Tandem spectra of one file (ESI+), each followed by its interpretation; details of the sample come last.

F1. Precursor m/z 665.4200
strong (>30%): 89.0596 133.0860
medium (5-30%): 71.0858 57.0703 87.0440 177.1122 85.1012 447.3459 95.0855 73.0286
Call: Ion formula probably C35H62NaO10+. It comes off at 5.7 min.

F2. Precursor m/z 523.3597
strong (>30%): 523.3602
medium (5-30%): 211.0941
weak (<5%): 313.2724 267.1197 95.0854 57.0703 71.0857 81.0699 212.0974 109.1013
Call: Ion formula probably C28H52NaO7+. It comes off at 5.7 min.

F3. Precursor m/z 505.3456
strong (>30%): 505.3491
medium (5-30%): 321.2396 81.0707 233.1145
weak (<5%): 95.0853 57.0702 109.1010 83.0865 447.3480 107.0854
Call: Ion formula probably C28H50NaO6+. Another ion of the same compound would help confirm this. It comes off at 5.7 min.

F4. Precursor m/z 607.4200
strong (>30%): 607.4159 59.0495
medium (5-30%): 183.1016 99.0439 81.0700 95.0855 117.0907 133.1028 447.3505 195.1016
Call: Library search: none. Candidate ion formulas, none certain: C35H59O8+ (score 0.34, explains 95%). Small ions: 95.0855 C7H11+, 81.0700 C6H9+, 59.0495 C3H7O+. It comes off at 5.7 min.

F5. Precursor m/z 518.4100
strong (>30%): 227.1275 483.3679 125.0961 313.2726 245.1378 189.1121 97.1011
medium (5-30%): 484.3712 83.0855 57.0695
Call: Ion formula probably C28H56NO7+. It comes off at 5.7 min.

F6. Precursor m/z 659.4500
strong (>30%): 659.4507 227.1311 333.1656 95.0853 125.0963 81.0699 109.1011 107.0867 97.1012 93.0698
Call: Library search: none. Formula: undetermined. Small ions: 109.1011 C8H13+, 95.0853 C7H11+, 81.0699 C6H9+. It comes off at 5.7 min.

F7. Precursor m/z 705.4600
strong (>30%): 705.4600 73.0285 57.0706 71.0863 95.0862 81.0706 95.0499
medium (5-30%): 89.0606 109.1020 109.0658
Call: Ion formula probably C38H66NaO10+. Another ion of the same compound would help confirm this. It comes off at 5.7 min.

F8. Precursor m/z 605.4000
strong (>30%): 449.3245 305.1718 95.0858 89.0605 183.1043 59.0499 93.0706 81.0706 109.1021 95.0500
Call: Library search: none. Formula: undetermined. Small ions: 95.0858 C7H11+, 89.0605 C4H9O2+, 59.0499 C3H7O+. It comes off at 5.7 min.

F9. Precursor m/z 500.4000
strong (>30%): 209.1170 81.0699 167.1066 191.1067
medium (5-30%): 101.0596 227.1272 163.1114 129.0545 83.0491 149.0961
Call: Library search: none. Formula: undetermined. Small ions: 81.0699 C6H9+. It comes off at 5.7 min.

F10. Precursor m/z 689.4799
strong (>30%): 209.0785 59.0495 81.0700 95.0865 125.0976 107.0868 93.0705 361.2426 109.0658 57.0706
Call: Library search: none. Formula: undetermined. Small ions: 95.0865 C7H11+, 81.0700 C6H9+, 59.0495 C3H7O+. It comes off at 5.8 min.

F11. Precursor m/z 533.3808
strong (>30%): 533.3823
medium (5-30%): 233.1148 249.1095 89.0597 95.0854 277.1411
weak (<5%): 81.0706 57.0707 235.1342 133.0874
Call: Ion formula probably C30H54NaO6+. Another ion of the same compound would help confirm this. It comes off at 5.8 min.

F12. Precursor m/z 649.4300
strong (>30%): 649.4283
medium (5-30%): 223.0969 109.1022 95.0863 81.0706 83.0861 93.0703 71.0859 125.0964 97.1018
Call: Assigned ions: 223.0969 C12H15O4+, 109.1022 C8H13+, 95.0863 C7H11+. Ion formula probably C37H61O9+. It comes off at 5.8 min.

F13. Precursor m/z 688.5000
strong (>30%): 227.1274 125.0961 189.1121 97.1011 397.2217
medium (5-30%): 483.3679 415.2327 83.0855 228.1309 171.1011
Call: Fragment formulas: 483.3679 C28H51O6+, 227.1274 C12H19O4+, 189.1121 C9H17O4+, 97.1011 C7H13+. Ion formula probably C37H70NO10+. It comes off at 5.8 min.

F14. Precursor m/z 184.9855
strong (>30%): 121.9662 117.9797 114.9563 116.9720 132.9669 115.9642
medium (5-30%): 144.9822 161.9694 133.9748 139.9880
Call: Likely inorganic or metal-containing ion. It comes off at 5.8 min.

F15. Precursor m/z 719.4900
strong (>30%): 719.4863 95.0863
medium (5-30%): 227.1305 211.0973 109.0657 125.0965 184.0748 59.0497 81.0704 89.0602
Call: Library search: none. Formula: undetermined. Small ions: 109.0657 C7H9O+, 95.0863 C7H11+, 59.0497 C3H7O+. It comes off at 5.8 min.

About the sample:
Species: Homo sapiens
MS platform: Q Exactive
Preparation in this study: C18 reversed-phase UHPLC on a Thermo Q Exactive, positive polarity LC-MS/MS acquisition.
Method: C18 RP-UHPLC, positive mode, Q Exactive
Material: feces
Data set: ONR HumanStudy
